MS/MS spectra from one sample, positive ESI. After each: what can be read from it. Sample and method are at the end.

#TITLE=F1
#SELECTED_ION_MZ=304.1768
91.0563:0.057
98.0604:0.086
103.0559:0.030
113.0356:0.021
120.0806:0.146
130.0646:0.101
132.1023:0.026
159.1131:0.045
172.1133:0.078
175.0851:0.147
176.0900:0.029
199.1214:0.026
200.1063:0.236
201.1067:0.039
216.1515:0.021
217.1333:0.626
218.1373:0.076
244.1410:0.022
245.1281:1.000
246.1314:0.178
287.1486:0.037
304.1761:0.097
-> [M+H]+ of C15H21N5O2; probably N=C(N)NCCCC1NC(=O)C(Cc2ccccc2)NC1=O or a near isomer. Likely class: Carboxylic acids and derivatives. Eluted at 0.8 min.
Peaks:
- 98.0604 = C5H8NO+
- 120.0806 = C8H10N+ loss of C7H12N4O2
- 130.0646 = C9H8N+ loss of C6H14N4O2
- 159.1131 = C7H15N2O2+ loss of C8H7N3
- 172.1133 = C12H14N+ loss of C3H8N4O2
- 175.0851 = C10H11N2O+ loss of C5H11N3O
- 200.1063 = C13H14NO+ loss of C2H8N4O
- 217.1333 = C13H17N2O+ loss of C2H5N3O
- 245.1281 = C14H17N2O2+ loss of CH5N3
- 304.1761 = C15H22N5O2+ (precursor)
Chance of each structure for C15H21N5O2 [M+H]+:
- N=C(N)NCCCC1NC(=O)C(Cc2ccccc2)NC1=O 0.73
- other 0.27

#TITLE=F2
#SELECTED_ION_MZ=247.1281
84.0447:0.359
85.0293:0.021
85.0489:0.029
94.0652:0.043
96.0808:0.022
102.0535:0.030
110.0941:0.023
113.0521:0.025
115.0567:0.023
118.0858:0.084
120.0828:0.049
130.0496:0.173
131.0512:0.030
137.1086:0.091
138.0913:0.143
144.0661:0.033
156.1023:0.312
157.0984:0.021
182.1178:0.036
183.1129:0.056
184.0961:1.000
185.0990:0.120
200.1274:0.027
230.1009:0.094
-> Tentatively gamma-glutamylvaline, CC(C)C(NC(=O)CCC(N)C(=O)O)C(=O)O (C10H18N2O5, [M+H]+). Likely class: Carboxylic acids and derivatives. Eluted at 0.4 min.
Peaks:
- 84.0447 = C4H6NO+ loss of C6H13NO4
- 94.0652 = C6H8N+ loss of C4H11NO5
- 118.0858 = C5H12NO2+ loss of C5H7NO3
- 130.0496 = C5H8NO3+ loss of C5H11NO2
- 138.0913 = C8H12NO+ loss of C2H7NO4
- 156.1023 = C8H14NO2+ loss of C2H5NO3
- 183.1129 = C9H15N2O2+ loss of CH2O2 + H2O
- 184.0961 = C9H14NO3+ loss of CH5NO2
- 230.1009 = C10H16NO5+ loss of NH3
Chance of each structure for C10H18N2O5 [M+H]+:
- gamma-glutamylvaline, CC(C)C(NC(=O)CCC(N)C(=O)O)C(=O)O 0.52
- 2-amino-5-[[(1S)-1-carboxybutyl]amino]-5-oxopentanoic acid, CCCC(NC(=O)CCC(N)C(=O)O)C(=O)O 0.04
- H-glu-val-oh, CC(C)C(NC(=O)C(N)CCC(=O)O)C(=O)O 0.03
- other 0.41

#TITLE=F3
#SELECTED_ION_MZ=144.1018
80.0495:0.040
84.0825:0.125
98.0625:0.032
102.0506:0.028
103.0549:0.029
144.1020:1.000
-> Tentative composition C7H14NO2+. Eluted at 0.3 min.

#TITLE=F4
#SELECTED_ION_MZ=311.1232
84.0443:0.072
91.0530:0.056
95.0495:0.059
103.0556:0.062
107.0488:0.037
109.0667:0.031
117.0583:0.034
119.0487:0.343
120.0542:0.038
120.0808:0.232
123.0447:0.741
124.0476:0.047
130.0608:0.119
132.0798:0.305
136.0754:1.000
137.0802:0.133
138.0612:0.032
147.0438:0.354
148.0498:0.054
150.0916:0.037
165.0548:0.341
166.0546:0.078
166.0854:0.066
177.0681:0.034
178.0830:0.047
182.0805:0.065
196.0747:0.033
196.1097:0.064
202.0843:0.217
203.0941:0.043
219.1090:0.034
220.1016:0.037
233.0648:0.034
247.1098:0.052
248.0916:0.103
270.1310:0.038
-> [M+H]+ of C14H18N2O6, probably Glutamyltyrosine, NC(CCC(=O)NC(Cc1ccc(O)cc1)C(=O)O)C(=O)O. Likely class: Carboxylic acids and derivatives. Eluted at 0.5 min.
Peaks:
- 84.0443 = C4H6NO+
- 91.0530 = C7H7+ benzyl/tropylium
- 95.0495 = C6H7O+ from *c1ccc(O)cc1
- 103.0556 = C8H7+
- 119.0487 = C8H7O+ loss of C6H12N2O5
- 120.0808 = C8H10N+ phenylalanine immonium
- 123.0447 = C7H7O2+ loss of C7H12N2O4
- 132.0798 = C9H10N+ loss of C5H9NO6
- 136.0754 = C8H10NO+ tyrosine immonium
- 147.0438 = C9H7O2+ loss of C5H12N2O4
- 165.0548 = C9H9O3+ from *C(Cc1ccc(O)cc1)C(=O)O
- 166.0854 = C9H12NO2+ loss of C5H7NO4
- 182.0805 = C9H12NO3+ from *NC(Cc1ccc(O)cc1)C(=O)O
- 202.0843 = C12H12NO2+ loss of C2H7NO4
- 248.0916 = C13H14NO4+ loss of CH5NO2
Chance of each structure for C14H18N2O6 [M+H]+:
- Glutamyltyrosine, NC(CCC(=O)NC(Cc1ccc(O)cc1)C(=O)O)C(=O)O 0.90
- other 0.10

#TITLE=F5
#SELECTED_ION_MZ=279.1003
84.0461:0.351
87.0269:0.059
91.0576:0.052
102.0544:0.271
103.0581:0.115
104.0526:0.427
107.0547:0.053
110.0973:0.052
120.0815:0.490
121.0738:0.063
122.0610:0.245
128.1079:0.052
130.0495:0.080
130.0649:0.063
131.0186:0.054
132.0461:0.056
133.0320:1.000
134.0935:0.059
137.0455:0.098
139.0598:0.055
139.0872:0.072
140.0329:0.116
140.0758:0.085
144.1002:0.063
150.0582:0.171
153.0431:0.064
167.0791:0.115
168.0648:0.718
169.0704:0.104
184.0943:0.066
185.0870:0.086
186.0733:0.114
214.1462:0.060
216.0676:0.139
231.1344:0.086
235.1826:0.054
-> [M+H]+ of C10H18N2O5S, probably gamma-Glutamylmethionine, CSCCC(NC(=O)CCC(N)C(=O)O)C(=O)O. Likely class: Carboxylic acids and derivatives. Eluted at 0.4 min.
Peaks:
- 87.0269 = C4H7S+ loss of C6H12N2O5
- 91.0576 = C4H11S+ loss of C6H8N2O5
- 102.0544 = C4H8NO2+ from *CCC(N)C(=O)O
- 104.0526 = C4H10NS+ loss of C6H9NO5
- 110.0973 = C7H12N+ loss of C3H7NO5S
- 120.0815 = C8H10N+ loss of C2H9NO5S
- 122.0610 = C7H8NO+ loss of C3H11NO4S
- 128.1079 = C7H14NO+ loss of C3H5NO4S
- 130.0495 = C5H8NO3+ from *C(=O)CCC(N)C(=O)O
- 130.0649 = C9H8N+ loss of CH11NO5S
- 132.0461 = C5H10NOS+ loss of C5H9NO4
- 133.0320 = C5H9O2S+ from *C(CCSC)C(=O)O
- 137.0455 = C4H9O5+ loss of C6H10N2S
- 139.0598 = C4H11O5+ loss of C6H8N2S
- 139.0872 = C7H11N2O+ loss of C3H8O4S
- 140.0329 = C6H6NO3+ loss of C4H13NO2S
- 144.1002 = C7H14NO2+ loss of C3H5NO3S
- 150.0582 = C5H12NO2S+ from *NC(CCSC)C(=O)O
- 168.0648 = C8H10NO3+ loss of C2H9NO2S
- 216.0676 = C9H14NO3S+ loss of CH5NO2
- 231.1344 = C10H19N2O4+ loss of OS
Chance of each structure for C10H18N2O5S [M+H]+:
- gamma-Glutamylmethionine, CSCCC(NC(=O)CCC(N)C(=O)O)C(=O)O 0.74
- other 0.26

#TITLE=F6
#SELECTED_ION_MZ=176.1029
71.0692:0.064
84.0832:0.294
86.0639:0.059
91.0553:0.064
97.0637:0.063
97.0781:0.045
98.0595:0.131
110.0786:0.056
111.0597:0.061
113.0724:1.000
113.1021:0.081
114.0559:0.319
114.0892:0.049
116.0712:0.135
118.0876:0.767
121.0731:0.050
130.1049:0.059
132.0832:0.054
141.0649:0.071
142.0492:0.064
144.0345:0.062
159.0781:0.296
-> Ion formula C6H14N3O3+; adduct and structure open. This scan alone may not settle the call. Eluted at 0.3 min.

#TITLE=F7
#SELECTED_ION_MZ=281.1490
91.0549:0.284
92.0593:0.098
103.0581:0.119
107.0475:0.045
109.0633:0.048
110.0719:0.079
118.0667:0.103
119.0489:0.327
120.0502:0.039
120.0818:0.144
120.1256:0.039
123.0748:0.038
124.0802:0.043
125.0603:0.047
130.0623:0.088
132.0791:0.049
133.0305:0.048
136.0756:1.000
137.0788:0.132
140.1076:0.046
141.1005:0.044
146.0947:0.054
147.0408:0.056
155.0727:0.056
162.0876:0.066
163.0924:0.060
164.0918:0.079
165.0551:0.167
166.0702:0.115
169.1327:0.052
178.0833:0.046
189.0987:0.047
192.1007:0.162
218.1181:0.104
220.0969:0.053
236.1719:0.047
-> C14H21N2O4+; most likely C14H20N2O4 as [M+H]+. No structure assigned. Likely class: Carboxylic acids and derivatives. Eluted at 0.6 min.
Peaks:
- 91.0549 = C7H7+ loss of C7H14N2O4
- 107.0475 = C7H7O+ loss of C7H14N2O3
- 109.0633 = C7H9O+ loss of C7H12N2O3
- 119.0489 = C8H7O+ loss of C6H14N2O3
- 120.0818 = C8H10N+ loss of C6H11NO4
- 125.0603 = C7H9O2+ loss of C7H12N2O2
- 132.0791 = C9H10N+ loss of C5H11NO4
- 136.0756 = C8H10NO+ loss of C6H11NO3
- 140.1076 = C8H14NO+ loss of C6H7NO3
- 141.1005 = C7H13N2O+ loss of C7H8O3
- 146.0947 = C10H12N+ loss of C4H9NO4
- 147.0408 = C4H7N2O4+ loss of C10H14
- 164.0918 = C6H14NO4+ loss of C8H7N
- 165.0551 = C9H9O3+ loss of C5H12N2O
- 169.1327 = C9H17N2O+ loss of C5H4O3
- 192.1007 = C11H14NO2+ loss of C3H7NO2
- 218.1181 = C13H16NO2+ loss of CH5NO2
- 220.0969 = C12H14NO3+ loss of C2H7NO

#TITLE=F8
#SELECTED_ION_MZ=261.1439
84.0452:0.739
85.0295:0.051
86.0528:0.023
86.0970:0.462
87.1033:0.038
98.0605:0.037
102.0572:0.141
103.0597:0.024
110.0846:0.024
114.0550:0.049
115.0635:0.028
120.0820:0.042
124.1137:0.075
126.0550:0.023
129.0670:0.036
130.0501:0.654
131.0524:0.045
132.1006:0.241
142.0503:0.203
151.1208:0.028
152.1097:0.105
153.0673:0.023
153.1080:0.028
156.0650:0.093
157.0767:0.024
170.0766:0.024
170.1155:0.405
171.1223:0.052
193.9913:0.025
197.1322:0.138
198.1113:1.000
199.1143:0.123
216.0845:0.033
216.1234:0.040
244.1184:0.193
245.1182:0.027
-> [M+H]+ of C11H20N2O5; probably gamma-Glutamylleucine, CC(C)CC(NC(=O)CCC(N)C(=O)O)C(=O)O or a near isomer. Likely class: Carboxylic acids and derivatives. Eluted at 0.8 min.
Peaks:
- 84.0452 = C4H6NO+ loss of C7H15NO4
- 85.0295 = C4H5O2+ loss of C7H16N2O3
- 86.0970 = C5H12N+ loss of C6H9NO5
- 114.0550 = C5H8NO2+ loss of C6H13NO3
- 120.0820 = C8H10N+ loss of C3H11NO5
- 130.0501 = C5H8NO3+ loss of C6H13NO2
- 132.1006 = C6H14NO2+ loss of C5H7NO3
- 142.0503 = C6H8NO3+ loss of C5H13NO2
- 156.0650 = C7H10NO3+ loss of C4H11NO2
- 170.1155 = C9H16NO2+ loss of C2H5NO3
- 198.1113 = C10H16NO3+ loss of CH5NO2
- 216.1234 = C10H18NO4+ loss of CH3NO
- 244.1184 = C11H18NO5+ loss of NH3
Chance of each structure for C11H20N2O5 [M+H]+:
- gamma-Glutamylleucine, CC(C)CC(NC(=O)CCC(N)C(=O)O)C(=O)O 0.46
- gamma-Glu-Ile, CCC(C)C(NC(=O)CCC(N)C(=O)O)C(=O)O 0.05
- CC(C)CC(NC(CCC(N)=O)C(=O)O)C(=O)O 0.04
- Glu-Leu, CC(C)CC(NC(=O)C(N)CCC(=O)O)C(=O)O 0.03
- other 0.42

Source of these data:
Sample origin: Mus musculus
Instrument: impact
Health: healthy
Method: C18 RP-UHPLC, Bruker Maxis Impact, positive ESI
Extract: methanol-water (1:1)
Material: caecum tissue
Project: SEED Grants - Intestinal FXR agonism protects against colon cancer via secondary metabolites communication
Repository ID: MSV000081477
